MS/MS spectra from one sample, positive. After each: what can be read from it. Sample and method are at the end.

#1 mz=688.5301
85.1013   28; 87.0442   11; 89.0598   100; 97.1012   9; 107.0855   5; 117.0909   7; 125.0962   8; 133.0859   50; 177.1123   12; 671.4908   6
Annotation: By mass alone: 133.0859 C6H13O3+, 117.0909 C6H13O2+, 107.0855 C8H11+, 97.1012 C7H13+, 89.0598 C4H9O2+, 87.0442 C4H7O2+, 85.1013 C6H13+. Often a marker: 133.0859 (polyethylene glycol unit), 89.0598 (polyethylene glycol unit); isomers are possible. No formula scored well. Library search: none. Retention 371 s.

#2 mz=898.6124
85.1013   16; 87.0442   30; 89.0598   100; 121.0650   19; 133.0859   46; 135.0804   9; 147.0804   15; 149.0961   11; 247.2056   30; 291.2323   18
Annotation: [M+NH4]+ of C45H84O16; a weak lead is CCCCCCCCCc1ccc(OCCOCCOCCOCCOCCOCCOCCOCCOCCOCCOCCOCCOCCOCCOCCO)cc1 or something close to it. Confidence 0.52. Retention 377 s.
Assigned peaks: 85.1013 = C6H13+; 87.0442 = C4H7O2+; 89.0598 = C4H9O2+; 121.0650 = C8H9O+; 133.0859 = C6H13O3+; 147.0804 = C10H11O+; 149.0961 = C10H13O+; 247.2056 = C17H27O+; 291.2323 = C19H31O2+
Candidates for C45H84O16 [M+NH4]+, with the chance of each: CCCCCCCCCc1ccc(OCCOCCOCCOCCOCCOCCOCCOCCOCCOCCOCCOCCOCCOCCOCCO)cc1 (0.39); CCC(C)CCC(CC)c1ccc(OCCOCCOCCOCCOCCOCCOCCOCCOCCOCCOCCOCCOCCOCCOCCO)cc1 (0.04); something else (0.57)

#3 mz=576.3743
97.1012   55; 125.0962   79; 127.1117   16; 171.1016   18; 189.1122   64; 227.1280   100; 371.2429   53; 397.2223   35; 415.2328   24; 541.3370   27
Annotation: Ion formula probably C29H54NO10+. Retention 378 s.
Assigned peaks: 97.1012 = C7H13+; 127.1117 = C8H15O+; 171.1016 = C9H15O3+; 189.1122 = C9H17O4+; 227.1280 = C12H19O4+; 371.2429 = C20H35O6+; 415.2328 = C21H35O8+; 541.3370 = C29H49O9+ loss of H2O + NH3

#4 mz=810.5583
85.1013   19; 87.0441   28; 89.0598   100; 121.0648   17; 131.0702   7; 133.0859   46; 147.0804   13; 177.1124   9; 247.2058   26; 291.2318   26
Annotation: [M+NH4]+ of C41H76O14; a weak lead is CCCCCCCCCc1ccc(OCCOCCOCCOCCOCCOCCOCCOCCOCCOCCOCCOCCOCCO)cc1 or something close to it. Confidence 0.52. Retention 379 s.
Assigned peaks: 85.1013 = C6H13+; 87.0441 = C4H7O2+; 89.0598 = C4H9O2+; 121.0648 = C8H9O+; 131.0702 = C6H11O3+; 133.0859 = C6H13O3+; 147.0804 = C10H11O+; 177.1124 = C8H17O4+; 247.2058 = C17H27O+; 291.2318 = C19H31O2+
Candidates for C41H76O14 [M+NH4]+, with the chance of each: CCCCCCCCCc1ccc(OCCOCCOCCOCCOCCOCCOCCOCCOCCOCCOCCOCCOCCO)cc1 (0.23); CCCCCCC(C)(C)c1ccc(OCCOCCOCCOCCOCCOCCOCCOCCOCCOCCOCCOCCOCCO)cc1 (0.05); CCC(C)CCC(CC)c1ccc(OCCOCCOCCOCCOCCOCCOCCOCCOCCOCCOCCOCCOCCO)cc1 (0.05); CCCCCC(C)(CC)c1ccc(OCCOCCOCCOCCOCCOCCOCCOCCOCCOCCOCCOCCOCCO)cc1 (0.03); something else (0.64)

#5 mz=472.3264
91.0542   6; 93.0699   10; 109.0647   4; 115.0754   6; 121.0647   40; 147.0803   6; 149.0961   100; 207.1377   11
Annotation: Candidate ion formulas, none certain: C25H46NO7+ 0.80. Assuming C25H46NO7+: main product ions: 207.1377 C13H19O2+, 149.0961 C10H13O+, 147.0803 C10H11O+, 121.0647 C8H9O+, 115.0754 C6H11O2+, 109.0647 C7H9O+, 93.0699 C7H9+, 91.0542 C7H7+. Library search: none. Retention 368 s.

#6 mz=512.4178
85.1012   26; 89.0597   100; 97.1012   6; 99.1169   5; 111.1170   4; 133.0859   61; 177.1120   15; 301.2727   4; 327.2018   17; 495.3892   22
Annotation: [M+NH4]+ of C26H54O8; a weak lead is Dodecylheptaglycol, CCCCCCCCCCCCOCCOCCOCCOCCOCCOCCOCCO or something close to it. Class: Organooxygen compounds. Confidence 0.70. Retention 374 s.
Assigned peaks: 85.1012 = C6H13+; 89.0597 = C4H9O2+; 97.1012 = C7H13+; 99.1169 = C7H15+; 111.1170 = C8H15+; 133.0859 = C6H13O3+; 177.1120 = C8H17O4+; 327.2018 = C14H31O8+; 495.3892 = C26H55O8+ loss of NH3
Candidates for C26H54O8 [M+NH4]+, with the chance of each: Dodecylheptaglycol, CCCCCCCCCCCCOCCOCCOCCOCCOCCOCCOCCO (0.70); something else (0.30)

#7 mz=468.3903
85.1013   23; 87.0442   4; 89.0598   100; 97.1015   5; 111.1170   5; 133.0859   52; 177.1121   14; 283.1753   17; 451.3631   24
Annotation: C24H54NO7+; most likely C24H50O7 as [M+NH4]+. No structure assigned. Class: Organooxygen compounds. Confidence 0.81. Retention 377 s.
Assigned peaks: 85.1013 = C6H13+; 87.0442 = C4H7O2+; 97.1015 = C7H13+; 111.1170 = C8H15+; 283.1753 = C12H27O7+; 451.3631 = C24H51O7+ loss of NH3
Candidates for C24H50O7 [M+NH4]+, with the chance of each: Hexaethylene glycol monododecyl ether, CCCCCCCCCCCCOCCOCCOCCOCCOCCOCCO (0.38); CCCCCCCCCCC(C)OCCOCCOCCOCCOCCOCCO (in silico) (0.05); something else (0.57)

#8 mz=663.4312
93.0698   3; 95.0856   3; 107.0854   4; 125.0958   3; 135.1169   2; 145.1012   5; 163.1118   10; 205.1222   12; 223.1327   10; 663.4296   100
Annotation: Ion formula probably C32H64NaO12+. This ion alone may not settle the call. Confidence 0.58. Retention 374 s.
Assigned peaks: 93.0698 = C7H9+; 95.0856 = C7H11+; 107.0854 = C8H11+; 135.1169 = C10H15+; 145.1012 = C11H13+; 163.1118 = C11H15O+; 205.1222 = C13H17O2+; 223.1327 = C13H19O3+; 663.4296 = precursor

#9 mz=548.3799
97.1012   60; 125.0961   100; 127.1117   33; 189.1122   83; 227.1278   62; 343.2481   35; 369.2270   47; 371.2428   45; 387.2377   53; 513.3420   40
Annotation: Ion formula probably C28H54NO9+. Retention 377 s.
Assigned peaks: 97.1012 = C7H13+; 127.1117 = C8H15O+; 189.1122 = C9H17O4+; 227.1278 = C12H19O4+; 343.2481 = C19H35O5+; 371.2428 = C20H35O6+; 387.2377 = C20H35O7+; 513.3420 = C28H49O8+ loss of H2O + NH3

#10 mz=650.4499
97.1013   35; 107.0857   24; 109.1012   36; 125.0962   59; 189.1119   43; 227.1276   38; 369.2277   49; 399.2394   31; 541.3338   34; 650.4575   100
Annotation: By mass alone: 109.1012 C8H13+, 107.0857 C8H11+, 97.1013 C7H13+. No formula scored well. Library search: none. Retention 378 s.

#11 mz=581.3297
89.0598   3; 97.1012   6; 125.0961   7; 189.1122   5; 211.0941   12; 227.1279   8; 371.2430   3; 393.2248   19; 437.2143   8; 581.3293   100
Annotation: Ion formula probably C29H50NaO10+. Retention 378 s.
Assigned peaks: 89.0598 = C4H9O2+; 97.1012 = C7H13+; 189.1122 = C9H17O4+; 211.0941 = C9H16NaO4+; 227.1279 = C12H19O4+; 371.2430 = C20H35O6+; 393.2248 = C20H34NaO6+; 437.2143 = C21H34NaO8+; 581.3293 = precursor

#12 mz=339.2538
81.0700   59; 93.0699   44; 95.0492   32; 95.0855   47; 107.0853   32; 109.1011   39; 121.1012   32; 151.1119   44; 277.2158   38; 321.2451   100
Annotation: C20H35O4+; most likely C20H34O4 as [M+H]+. No structure assigned. Confidence 0.90. Retention 370 s.
Assigned peaks: 81.0700 = C6H9+; 93.0699 = C7H9+; 95.0492 = C6H7O+; 95.0855 = C7H11+; 107.0853 = C8H11+; 109.1011 = C8H13+; 151.1119 = C10H15O+; 277.2158 = C18H29O2+ loss of C2H6O2

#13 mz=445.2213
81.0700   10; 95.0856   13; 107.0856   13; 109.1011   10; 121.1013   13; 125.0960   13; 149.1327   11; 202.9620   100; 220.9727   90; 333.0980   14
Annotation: [M+Na]+ of C20H38O7S; a weak lead is Docusate, CCCCC(CC)COC(=O)CC(C(=O)OCC(CC)CCCC)S(=O)(=O)O or something close to it. Confidence 0.62. Retention 369 s.
Assigned peaks: 81.0700 = C6H9+; 95.0856 = C7H11+; 107.0856 = C8H11+; 109.1011 = C8H13+; 149.1327 = C11H17+; 202.9620 = C4H4NaO6S+; 220.9727 = C4H6NaO7S+; 333.0980 = C12H22NaO7S+
Candidates for C20H38O7S [M+Na]+, with the chance of each: Docusate, CCCCC(CC)COC(=O)CC(C(=O)OCC(CC)CCCC)S(=O)(=O)O (0.31); 1,4-di(octan-3-yloxy)-1,4-dioxobutane-2-sulfonic acid, CCCCCC(CC)OC(=O)CC(C(=O)OC(CC)CCCCC)S(=O)(=O)O (0.05); 1,4-di(octan-2-yloxy)-1,4-dioxobutane-2-sulfonic acid, CCCCCCC(C)OC(=O)CC(C(=O)OC(C)CCCCCC)S(=O)(=O)O (0.04); CCCCCC(C)(C)OC(=O)CC(C(=O)OC(C)(C)CCCCC)S(=O)(=O)O (0.04); something else (0.56)

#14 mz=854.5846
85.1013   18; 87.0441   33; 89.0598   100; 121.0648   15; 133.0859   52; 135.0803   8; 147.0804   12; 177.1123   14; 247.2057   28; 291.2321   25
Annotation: [M+NH4]+ of C43H80O15; a weak lead is CCCCCCCCCc1ccc(OCCOCCOCCOCCOCCOCCOCCOCCOCCOCCOCCOCCOCCOCCO)cc1 or something close to it. Confidence 0.52. Retention 378 s.
Assigned peaks: 85.1013 = C6H13+; 87.0441 = C4H7O2+; 89.0598 = C4H9O2+; 121.0648 = C8H9O+; 133.0859 = C6H13O3+; 147.0804 = C10H11O+; 177.1123 = C8H17O4+; 247.2057 = C17H27O+; 291.2321 = C19H31O2+
Candidates for C43H80O15 [M+NH4]+, with the chance of each: CCCCCCCCCc1ccc(OCCOCCOCCOCCOCCOCCOCCOCCOCCOCCOCCOCCOCCOCCO)cc1 (0.33); CCC(C)CCC(CC)c1ccc(OCCOCCOCCOCCOCCOCCOCCOCCOCCOCCOCCOCCOCCOCCO)cc1 (0.06); CCCCCCC(C)(C)c1ccc(OCCOCCOCCOCCOCCOCCOCCOCCOCCOCCOCCOCCOCCOCCO)cc1 (0.04); something else (0.57)

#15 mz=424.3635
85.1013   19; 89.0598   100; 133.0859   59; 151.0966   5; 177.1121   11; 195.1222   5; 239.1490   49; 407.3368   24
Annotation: [M+NH4]+ of C22H46O6; probably Laureth-5, CCCCCCCCCCCCOCCOCCOCCOCCOCCO or a near isomer. Class: Organooxygen compounds. Confidence 0.81. Retention 377 s.
Assigned peaks: 85.1013 = C6H13+; 151.0966 = C6H15O4+; 195.1222 = C8H19O5+; 239.1490 = C10H23O6+; 407.3368 = C22H47O6+ loss of NH3
Candidates for C22H46O6 [M+NH4]+, with the chance of each: Laureth-5, CCCCCCCCCCCCOCCOCCOCCOCCOCCO (0.81); something else (0.19)

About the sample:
Species named by the depositors: Homo sapiens
Acquired on: Q Exactive
Setting: house
Material: surface swab
Extract: ethanol
Dataset: Homechem LCMS data
Tags: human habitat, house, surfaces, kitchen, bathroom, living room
